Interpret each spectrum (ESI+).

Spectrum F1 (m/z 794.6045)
95.0854 57 C7H11+
109.1013 44 C8H13+
121.1014 56 C9H13+
135.1172 53 C10H15+
146.9821 999 C2H5NaO4P+
164.0086 47 C2H8NNaO4P+
279.2689 73 C19H35O+
307.3004 289 C21H39O+
589.5573 161 C39H73O3+
611.5386 166
653.5499 68
735.5322 639 C41H77NaO7P+ loss of C3H9N
794.6064 58 C44H86NNaO7P+ (precursor)
ID: Tentatively the lipid PC O-36:2 (C44H86NO7P, [M+Na]+). Estimated probability 0.65. tR 23.0 min.

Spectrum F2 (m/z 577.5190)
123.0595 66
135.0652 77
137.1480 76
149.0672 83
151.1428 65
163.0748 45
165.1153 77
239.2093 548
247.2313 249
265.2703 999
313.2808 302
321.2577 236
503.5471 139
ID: Best ion formula, uncertain: C37H69O4+. Much of the strong signal is not assigned to this ion. tR 23.5 min.

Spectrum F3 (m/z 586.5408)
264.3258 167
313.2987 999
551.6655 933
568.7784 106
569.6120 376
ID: Ion formula C35H72NO5+; adduct and structure open. Much of the strong signal is not assigned to this ion. tR 23.5 min.

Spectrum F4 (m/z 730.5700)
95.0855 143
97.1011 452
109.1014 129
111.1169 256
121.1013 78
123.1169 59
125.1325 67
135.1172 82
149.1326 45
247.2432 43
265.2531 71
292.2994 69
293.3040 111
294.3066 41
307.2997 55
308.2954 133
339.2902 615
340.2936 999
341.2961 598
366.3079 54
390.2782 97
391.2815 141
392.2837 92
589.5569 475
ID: Low-mass fragments fit 135.1172 C10H15+, 125.1325 C9H17+, 123.1169 C9H15+, 121.1013 C9H13+, 111.1169 C8H15+, 109.1014 C8H13+, 97.1011 C7H13+, 95.0855 C7H11+. tR 22.3 min.

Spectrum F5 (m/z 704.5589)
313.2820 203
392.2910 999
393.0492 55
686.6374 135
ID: Best ion formula, uncertain: C39H79NO7P+. A better scan would help confirm this. tR 23.3 min.

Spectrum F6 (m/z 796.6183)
146.9821 744 C2H5NaO4P+
591.5728 576 C39H75O3+
613.5538 300 C39H74NaO3+
737.5467 999 C41H79NaO7P+ loss of C3H9N
ID: Best ion formula, uncertain: C44H88NNaO7P+. Likely class: Glycerophospholipids. Estimated probability 0.80. tR 23.2 min.

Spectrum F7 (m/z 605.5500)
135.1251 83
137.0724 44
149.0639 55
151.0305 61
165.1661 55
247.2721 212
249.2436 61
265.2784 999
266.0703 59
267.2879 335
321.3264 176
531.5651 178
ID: Ion formula C39H73O4+; adduct and structure open. A better scan would help confirm this. Much of the strong signal is not assigned to this ion. tR 22.7 min.

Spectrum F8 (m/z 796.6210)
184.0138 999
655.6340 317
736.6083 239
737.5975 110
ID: Tentatively the lipid PC 38:2 (C46H88NO8P, [M+H-H2O]+). A better scan would help confirm this. Estimated probability 0.67. tR 22.1 min.

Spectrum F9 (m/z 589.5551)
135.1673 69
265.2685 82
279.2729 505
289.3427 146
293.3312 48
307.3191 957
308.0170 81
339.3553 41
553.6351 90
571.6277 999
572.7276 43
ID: Ion formula C39H73O3+; adduct and structure open. A better scan would help confirm this. Much of the strong signal is not assigned to this ion. tR 23.3 min.

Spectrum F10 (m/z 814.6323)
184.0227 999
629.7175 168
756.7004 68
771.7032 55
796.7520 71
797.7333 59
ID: Ion formula C46H89NO8P+; adduct and structure open. A better scan would help confirm this. tR 22.9 min.

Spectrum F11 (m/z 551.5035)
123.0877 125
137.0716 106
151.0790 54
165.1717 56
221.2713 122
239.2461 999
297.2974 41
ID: Ion formula C35H67O4+; adduct and structure open. A better scan would help confirm this. tR 23.5 min.

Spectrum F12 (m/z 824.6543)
184.0877 999 C13H12O+•
641.6483 72
682.7191 45
683.7194 130
764.9507 46
765.6575 309
824.6618 56 C48H91NO7P+ (precursor)
ID: Best ion formula, uncertain: C48H91NO7P+. A better scan would help confirm this. Estimated probability 0.77. tR 22.9 min.

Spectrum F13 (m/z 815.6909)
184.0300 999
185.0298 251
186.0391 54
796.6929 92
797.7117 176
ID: Best ion formula, uncertain: C47H94N2O6P+. The selected precursor is its M+2 isotope peak. tR 23.5 min.

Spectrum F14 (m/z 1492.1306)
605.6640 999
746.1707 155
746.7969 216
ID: Best ion formula, uncertain: C82H161N2O16P2+. This ion alone may not settle the call. Much of the strong signal is not assigned to this ion. tR 22.7 min.

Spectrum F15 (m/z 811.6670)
184.0182 846
185.0010 76 C7H6O4P+
627.6378 45
628.6292 161
629.6292 81
751.7858 128
752.6307 999 C45H87NO5P+ loss of C2H5NO
753.5949 444
793.7281 65
794.7177 124
ID: Likely the lipid SM 42:3;O2 (C47H91N2O6P, [M+H]+). A better scan would help confirm this. Estimated probability 0.74. tR 22.6 min.

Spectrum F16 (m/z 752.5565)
93.0699 60 C7H9+
95.0854 145 C7H11+
97.0647 99 C6H9O+
97.1010 115 C7H13+
107.0857 67 C8H11+
109.1012 117 C8H13+
111.1168 53 C8H15+
120.9662 855
121.1013 158 C9H13+
123.1170 56 C9H15+
135.1171 154 C10H15+
145.9980 145 C2H6NNaO3P+
149.1326 69 C11H17+
164.0086 999 C2H8NNaO4P+
176.9926 86 C3H7NaO5P+
247.2425 40 C18H31+
250.2533 408 C17H32N+
264.2692 206 C18H34N+
265.2526 64 C18H33O+
279.2687 201 C19H35O+
307.3001 430 C21H39O+
414.2750 55 C20H42NNaO4P+
417.2392 46 C19H39NaO6P+
441.2386 318 C21H39NaO6P+
445.2694 79 C21H43NaO6P+
469.2697 137 C23H43NaO6P+
589.5571 282 C39H73O3+
611.5380 307 C39H72NaO3+
629.5485 79 C39H74NaO4+
709.5154 666 C39H75NaO7P+ loss of C2H5N
ID: Likely the lipid PE O-36:2 (C41H80NO7P, [M+Na]+). This ion alone may not settle the call. Estimated probability 0.84. tR 23.4 min.

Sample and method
Species: Homo sapiens
Acquired on: LTQ Orbitrap Velos
Strain: HEK293T cell line
Genotype: empty vector control
Material: cultured cells (lipid extract)
Method: positive ion mode lipidomics, LC-MS/MS
Dataset: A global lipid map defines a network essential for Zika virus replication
Tags: lipidomics, Zika virus
